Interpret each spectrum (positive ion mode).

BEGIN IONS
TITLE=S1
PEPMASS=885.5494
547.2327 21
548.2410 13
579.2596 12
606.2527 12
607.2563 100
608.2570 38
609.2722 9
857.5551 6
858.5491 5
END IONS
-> Likely formula C55H72N4O6 ([M+H]+, ion C55H73N4O6+). Class: Tetrapyrroles and derivatives. Estimated probability 0.86. Elutes at 11.8 min.
Fragment ions: 547.2327 = C33H31N4O4+; 548.2410 = C35H34NO5+; 579.2596 = C34H35N4O5+; 607.2563 = C35H35N4O6+; 609.2722 = C35H37N4O6+; 857.5551 = C54H73N4O5+ (loss of CO)
Ranked candidates for C55H72N4O6 [M+H]+: C=CC1=C(C)C2=NC1=CC1=NC(=C(CC)C1=CO)C=c1[nH]c3c(c1C)C(=O)C(C(=O)OC)C=3C1=NC(=C2)C(C)C1CCC(=O)OCC=C(C)CCCC(C)CCCC(C)CCCC(C)C, p=0.30; C=CC1=C(C)C2=NC1=CC1=NC(=CC3=NC4=C(C5=NC(=C2)C(C)C5CCC(=O)OCC=C(C)CCCC(C)CCCC(C)CCCC(C)C)C(O)(C(=O)OC)C(=O)C4=C3C)C(CC)=C1C, p=0.07; C=CC1=C2C=C3N=C(C=c4[nH]c5c(c4C)C(=O)C(C(=O)OC)C=5C4=NC(=CC(=N2)C1=CO)C(C)C4CCC(=O)OCC=C(C)CCCC(C)CCCC(C)CCCC(C)C)C(CC)=C3C, p=0.04; other, p=0.59

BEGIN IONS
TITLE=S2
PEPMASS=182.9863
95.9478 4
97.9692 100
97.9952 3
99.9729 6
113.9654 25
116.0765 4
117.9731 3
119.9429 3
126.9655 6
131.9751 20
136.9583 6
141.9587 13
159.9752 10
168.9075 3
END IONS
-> Likely inorganic or metal-containing ion. Estimated probability 0.80. Elutes at 12.7 min.

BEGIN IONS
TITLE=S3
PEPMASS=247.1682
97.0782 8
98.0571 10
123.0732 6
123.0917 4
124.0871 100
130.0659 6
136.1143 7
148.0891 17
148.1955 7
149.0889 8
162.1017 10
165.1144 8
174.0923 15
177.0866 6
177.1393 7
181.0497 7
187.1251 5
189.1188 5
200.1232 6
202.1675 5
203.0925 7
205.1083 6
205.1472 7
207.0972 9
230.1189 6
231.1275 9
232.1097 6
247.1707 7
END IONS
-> Best ion formula, uncertain: C16H23O2+. Estimated probability 0.60. Elutes at 12.3 min.

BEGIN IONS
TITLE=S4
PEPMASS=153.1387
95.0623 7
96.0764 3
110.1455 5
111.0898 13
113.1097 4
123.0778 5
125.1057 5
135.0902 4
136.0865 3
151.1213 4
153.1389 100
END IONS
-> Ion formula C9H17N2+; adduct and structure open. Elutes at 12.2 min.

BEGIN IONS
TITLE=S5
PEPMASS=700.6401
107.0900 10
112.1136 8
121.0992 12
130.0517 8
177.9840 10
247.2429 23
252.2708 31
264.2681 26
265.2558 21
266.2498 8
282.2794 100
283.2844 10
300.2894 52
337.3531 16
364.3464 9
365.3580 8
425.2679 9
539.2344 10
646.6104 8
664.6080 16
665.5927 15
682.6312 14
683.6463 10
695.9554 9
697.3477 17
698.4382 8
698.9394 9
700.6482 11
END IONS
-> Best ion formula, uncertain: C42H86NO6+. Estimated probability 0.63. Elutes at 11.6 min.
Fragment ions: 247.2429 = C18H31+; 264.2681 = C18H34N+; 266.2498 = C17H32NO+; 282.2794 = C18H36NO+; 300.2894 = C18H38NO2+; 646.6104 = C42H80NO3+ (loss of 3 H2O); 682.6312 = C42H84NO5+ (loss of H2O); 700.6482 = C42H86NO6+ (precursor)

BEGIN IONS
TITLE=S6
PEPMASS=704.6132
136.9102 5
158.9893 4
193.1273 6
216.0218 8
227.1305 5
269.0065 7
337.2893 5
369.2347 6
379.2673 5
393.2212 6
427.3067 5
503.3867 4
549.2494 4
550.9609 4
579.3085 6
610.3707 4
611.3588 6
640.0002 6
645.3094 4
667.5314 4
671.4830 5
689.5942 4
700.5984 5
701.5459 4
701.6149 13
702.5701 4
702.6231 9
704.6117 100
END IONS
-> Ion formula C42H83NNaO5+; adduct and structure open. This ion alone may not settle the call. Elutes at 11.8 min.

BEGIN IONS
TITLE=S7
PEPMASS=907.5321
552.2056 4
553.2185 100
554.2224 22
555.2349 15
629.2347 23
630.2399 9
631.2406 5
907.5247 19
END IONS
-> Best ion formula, uncertain: C55H72N4NaO6+. Estimated probability 0.51. Elutes at 11.4 min.
Ranked candidates for C55H72N4O6 [M+Na]+: Pheophytin-b, C=Cc1c(C)c2cc3nc(c4c5[nH]c(cc6nc(cc1[nH]2)C(C=O)=C6CC)c(C)c5C(=O)C4C(=O)OC)C(CCC(=O)OCC=C(C)CCCC(C)CCCC(C)CCCC(C)C)C3C, p=0.12; other, p=0.88

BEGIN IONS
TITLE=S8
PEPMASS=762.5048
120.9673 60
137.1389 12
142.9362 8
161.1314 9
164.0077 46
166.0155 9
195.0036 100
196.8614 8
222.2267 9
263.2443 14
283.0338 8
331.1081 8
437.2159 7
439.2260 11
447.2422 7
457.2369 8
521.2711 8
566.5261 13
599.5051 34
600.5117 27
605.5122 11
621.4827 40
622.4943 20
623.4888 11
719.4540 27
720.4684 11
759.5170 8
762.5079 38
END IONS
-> Likely the lipid PE 36:4 (C41H74NO8P, [M+Na]+). This ion alone may not settle the call. Estimated probability 0.75. Elutes at 12.2 min.
Fragment ions: 120.9673 = C2H2O4P+; 161.1314 = C12H17+; 164.0077 = C2H8NNaO4P+; 283.0338 = C10H13NaO6P+; 439.2260 = C23H36O6P+; 457.2369 = C23H38O7P+; 621.4827 = C39H66NaO4+ (loss of C2H8NO4P); 762.5079 = C41H74NNaO8P+ (precursor)

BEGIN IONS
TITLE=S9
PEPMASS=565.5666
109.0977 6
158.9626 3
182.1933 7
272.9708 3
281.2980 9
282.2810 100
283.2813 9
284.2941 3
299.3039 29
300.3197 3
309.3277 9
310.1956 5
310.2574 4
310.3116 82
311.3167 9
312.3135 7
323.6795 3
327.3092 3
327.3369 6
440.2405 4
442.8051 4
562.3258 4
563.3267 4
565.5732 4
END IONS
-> Likely N-[2-(hexadecanoylamino)ethyl]octadecanamide, CCCCCCCCCCCCCCCCCC(=O)NCCNC(=O)CCCCCCCCCCCCCCC or a close isomer (C36H72N2O2, [M+H]+). Estimated probability 0.71. Elutes at 11.5 min.
Fragment ions: 282.2810 = C18H36NO+; 299.3039 = C18H39N2O+; 309.3277 = C20H41N2+; 310.3116 = C20H40NO+; 327.3369 = C20H43N2O+
Ranked candidates for C36H72N2O2 [M+H]+: N-[2-(hexadecanoylamino)ethyl]octadecanamide, CCCCCCCCCCCCCCCCCC(=O)NCCNC(=O)CCCCCCCCCCCCCCC, p=0.71; other, p=0.29

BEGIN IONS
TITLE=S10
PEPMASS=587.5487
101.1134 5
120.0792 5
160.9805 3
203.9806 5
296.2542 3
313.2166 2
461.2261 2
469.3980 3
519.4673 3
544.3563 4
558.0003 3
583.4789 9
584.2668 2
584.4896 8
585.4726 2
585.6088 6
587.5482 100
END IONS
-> Best ion formula, uncertain: C36H72N2NaO2+. This ion alone may not settle the call. Elutes at 11.4 min.

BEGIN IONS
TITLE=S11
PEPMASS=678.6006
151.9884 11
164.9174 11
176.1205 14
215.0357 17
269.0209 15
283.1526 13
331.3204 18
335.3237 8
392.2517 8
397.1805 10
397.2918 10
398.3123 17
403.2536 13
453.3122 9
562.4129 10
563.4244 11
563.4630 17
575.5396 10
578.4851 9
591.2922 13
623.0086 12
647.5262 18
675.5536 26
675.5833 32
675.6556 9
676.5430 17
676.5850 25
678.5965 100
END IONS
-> Best ion formula, uncertain: C40H81NNaO5+. This ion alone may not settle the call. Elutes at 11.5 min.

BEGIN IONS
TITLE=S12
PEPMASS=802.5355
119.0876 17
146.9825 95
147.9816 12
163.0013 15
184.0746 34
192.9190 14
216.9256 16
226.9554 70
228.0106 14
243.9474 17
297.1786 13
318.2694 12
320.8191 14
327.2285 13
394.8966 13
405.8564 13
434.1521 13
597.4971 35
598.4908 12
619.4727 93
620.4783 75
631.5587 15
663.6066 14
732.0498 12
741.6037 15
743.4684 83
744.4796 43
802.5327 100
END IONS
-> Likely the lipid PC 36:5 (C44H78NO8P, [M+Na]+). Elutes at 12.2 min.

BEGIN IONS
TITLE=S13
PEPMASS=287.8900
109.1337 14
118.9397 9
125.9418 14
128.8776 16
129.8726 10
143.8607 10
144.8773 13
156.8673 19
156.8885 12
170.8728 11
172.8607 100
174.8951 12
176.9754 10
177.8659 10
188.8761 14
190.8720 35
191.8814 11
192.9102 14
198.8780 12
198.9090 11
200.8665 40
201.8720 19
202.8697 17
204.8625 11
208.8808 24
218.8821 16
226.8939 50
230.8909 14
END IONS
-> Best ion formula, uncertain: C4H5Cl2KNO5S+. A better scan would help confirm this. Much of the strong signal is not assigned to this ion. Elutes at 12.6 min.

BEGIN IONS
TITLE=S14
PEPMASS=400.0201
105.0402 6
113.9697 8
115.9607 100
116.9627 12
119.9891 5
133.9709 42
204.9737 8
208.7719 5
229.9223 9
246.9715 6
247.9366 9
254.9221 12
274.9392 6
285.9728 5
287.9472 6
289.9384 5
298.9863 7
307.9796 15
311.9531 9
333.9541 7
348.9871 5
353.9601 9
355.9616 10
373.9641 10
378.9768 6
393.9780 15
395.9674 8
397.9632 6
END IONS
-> Likely inorganic or metal-containing ion. A better scan would help confirm this. Estimated probability 0.56. Elutes at 12.8 min.

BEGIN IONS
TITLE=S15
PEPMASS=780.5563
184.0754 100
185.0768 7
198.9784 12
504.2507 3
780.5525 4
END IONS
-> Likely the lipid PC 36:5 (C44H78NO8P, [M+H]+). Estimated probability 0.82. Elutes at 12.2 min.
Fragment ions: 184.0754 = C12H10NO+; 198.9784 = C7H4O5P+; 780.5525 = C44H79NO8P+ (precursor)

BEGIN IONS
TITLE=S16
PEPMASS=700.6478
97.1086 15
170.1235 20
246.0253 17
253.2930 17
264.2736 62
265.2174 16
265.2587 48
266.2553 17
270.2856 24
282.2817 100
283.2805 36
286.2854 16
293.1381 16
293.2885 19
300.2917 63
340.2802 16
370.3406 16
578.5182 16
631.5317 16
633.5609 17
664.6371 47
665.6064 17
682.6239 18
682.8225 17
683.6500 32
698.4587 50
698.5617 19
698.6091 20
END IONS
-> Best ion formula, uncertain: C42H86NO6+. Much of the strong signal is not assigned to this ion. Elutes at 11.6 min.

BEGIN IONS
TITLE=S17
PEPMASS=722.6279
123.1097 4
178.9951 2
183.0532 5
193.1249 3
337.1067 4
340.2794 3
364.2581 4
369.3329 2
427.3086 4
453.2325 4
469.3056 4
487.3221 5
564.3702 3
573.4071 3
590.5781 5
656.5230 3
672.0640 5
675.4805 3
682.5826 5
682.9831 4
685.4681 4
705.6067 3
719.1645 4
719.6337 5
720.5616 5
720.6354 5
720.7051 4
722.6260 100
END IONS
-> Best ion formula, uncertain: C42H85NNaO6+. This ion alone may not settle the call. Elutes at 11.6 min.

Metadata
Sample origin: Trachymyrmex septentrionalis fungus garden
Mass spectrometer: maXis
Preparation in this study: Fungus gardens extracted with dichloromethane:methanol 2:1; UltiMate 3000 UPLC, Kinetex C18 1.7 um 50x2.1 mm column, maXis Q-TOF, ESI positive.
Sample metadata: material: fungus garden; extract: dichloromethane-methanol 2:1; latitude and longitude as deposited: 35.88 N, 78.76 W; method: reverse phase C18, ESI positive, maXis Q-TOF
Title: IIN - Fungus-growing T. septentrionalis Gardens Extracts LC-MS/MS
